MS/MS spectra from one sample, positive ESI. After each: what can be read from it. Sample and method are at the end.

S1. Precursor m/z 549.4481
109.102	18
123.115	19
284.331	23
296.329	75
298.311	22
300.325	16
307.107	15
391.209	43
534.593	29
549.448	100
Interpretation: Composition C32H62NaO5+; not identified further. This ion alone may not settle the call. Some main peaks are unassigned, so the spectrum may be mixed. Retention 8.7 min.

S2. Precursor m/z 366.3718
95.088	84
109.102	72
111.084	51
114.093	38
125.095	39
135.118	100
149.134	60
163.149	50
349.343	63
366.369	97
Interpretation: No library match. Formula: undetermined. Small ions: 163.149 C12H19+. Retention 8.9 min.

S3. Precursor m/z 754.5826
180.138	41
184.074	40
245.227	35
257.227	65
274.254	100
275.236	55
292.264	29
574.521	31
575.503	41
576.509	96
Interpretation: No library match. Formula: undetermined. Neutral losses: C6H12O6 to 574.521. Retention 8.5 min.

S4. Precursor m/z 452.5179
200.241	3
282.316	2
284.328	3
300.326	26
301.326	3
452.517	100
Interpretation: Ion formula probably C31H66N+. Retention 8.7 min.

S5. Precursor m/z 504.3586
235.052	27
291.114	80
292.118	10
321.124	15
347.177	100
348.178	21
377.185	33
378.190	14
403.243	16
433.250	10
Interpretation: [M+NH4]+ of C30H47O3P; best candidate, uncertain: bis(2,4-ditert-butylphenyl) ethyl phosphite, CCOP(Oc1ccc(C(C)(C)C)cc1C(C)(C)C)Oc1ccc(C(C)(C)C)cc1C(C)(C)C. A better scan would help confirm this. Retention 8.5 min.
Assigned peaks: 235.052 C12H12O3P+; 291.114 C16H20O3P+; 347.177 C20H28O3P+ (loss of C10H23N)
Ranked candidates for C30H47O3P [M+NH4]+: bis(2,4-ditert-butylphenyl) ethyl phosphite, CCOP(Oc1ccc(C(C)(C)C)cc1C(C)(C)C)Oc1ccc(C(C)(C)C)cc1C(C)(C)C (57%); something else (43%)

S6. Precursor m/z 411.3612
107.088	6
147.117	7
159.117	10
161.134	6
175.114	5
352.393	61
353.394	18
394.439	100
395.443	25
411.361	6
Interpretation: Ion formula probably C29H47O+. This ion alone may not settle the call. Some main peaks are unassigned, so the spectrum may be mixed. Retention 8.5 min.

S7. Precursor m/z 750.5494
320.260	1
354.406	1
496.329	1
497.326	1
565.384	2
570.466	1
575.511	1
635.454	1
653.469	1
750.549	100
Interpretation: Ion formula probably C41H77NNaO9+. Class: Sphingolipids. A better scan would help confirm this. Retention 8.8 min.
Assigned peaks: 320.260 C20H34NO2+; 496.329 C27H46NO7+; 750.549 C41H77NNaO9+ precursor

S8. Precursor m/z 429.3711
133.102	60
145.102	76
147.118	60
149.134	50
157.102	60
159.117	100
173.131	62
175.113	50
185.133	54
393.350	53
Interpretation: Composition C29H49O2+; not identified further. A better scan would help confirm this. Retention 8.5 min.
Assigned peaks: 133.102 C10H13+; 145.102 C11H13+; 147.118 C11H15+; 149.134 C11H17+; 157.102 C12H13+; 159.117 C12H15+; 175.113 C12H15O+; 185.133 C14H17+; 393.350 C29H45+ (loss of 2 H2O)

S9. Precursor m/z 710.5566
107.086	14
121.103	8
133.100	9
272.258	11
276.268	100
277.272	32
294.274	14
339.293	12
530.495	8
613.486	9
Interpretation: Probably HexCer 35:3;O2, C41H75NO8, as [M+H]+. Retention 8.8 min.
Assigned peaks: 107.086 C8H11+; 272.258 C16H34NO2+; 276.268 C19H34N+; 339.293 C24H37N+•; 530.495 C35H64NO2+ (loss of C6H12O6); 613.486 C39H65O5+ (loss of C2H11NO3)

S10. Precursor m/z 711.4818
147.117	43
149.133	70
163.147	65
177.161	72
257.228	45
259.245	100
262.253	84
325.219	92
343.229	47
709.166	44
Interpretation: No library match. Formula: undetermined. Small ions: 149.133 C11H17+, 147.117 C11H15+. Retention 8.6 min.

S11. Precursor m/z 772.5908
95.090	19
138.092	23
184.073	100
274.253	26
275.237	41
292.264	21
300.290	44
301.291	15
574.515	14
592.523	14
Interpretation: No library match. Formula: undetermined. Small ions: 138.092 C8H12NO+. Retention 8.4 min.

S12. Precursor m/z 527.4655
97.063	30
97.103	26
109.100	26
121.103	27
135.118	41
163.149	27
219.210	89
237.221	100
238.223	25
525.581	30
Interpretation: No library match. Formula: undetermined. Small ions: 163.149 C12H19+. Retention 8.7 min.

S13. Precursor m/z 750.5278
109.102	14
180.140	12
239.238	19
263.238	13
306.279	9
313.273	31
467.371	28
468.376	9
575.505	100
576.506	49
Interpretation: Ion formula probably C39H77NO10P+. Retention 8.5 min.
Assigned peaks: 109.102 C8H13+; 239.238 C16H31O+; 263.238 C18H31O+; 306.279 C20H36NO+; 313.273 C19H37O3+; 467.371 C28H51O5+; 575.505 C37H67O4+ (loss of C2H10NO6P)

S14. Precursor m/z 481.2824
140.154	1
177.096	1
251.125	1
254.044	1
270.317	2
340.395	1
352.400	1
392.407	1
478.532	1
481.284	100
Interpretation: Composition C28H43NaO3P+; not identified further. This ion alone may not settle the call. Retention 8.5 min.

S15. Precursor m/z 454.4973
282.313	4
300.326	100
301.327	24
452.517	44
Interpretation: Ion formula probably C30H64NO+. Retention 8.9 min.
Assigned peaks: 300.326 C19H42NO+ (loss of C11H22)

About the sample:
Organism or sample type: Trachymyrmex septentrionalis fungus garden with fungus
MS platform: maXis
Sample metadata: extract: dichloromethane-methanol 2:1; material: fungus garden; strain: JKS1884; method: C18 reverse phase, ESI positive, maXis Q-TOF
Study: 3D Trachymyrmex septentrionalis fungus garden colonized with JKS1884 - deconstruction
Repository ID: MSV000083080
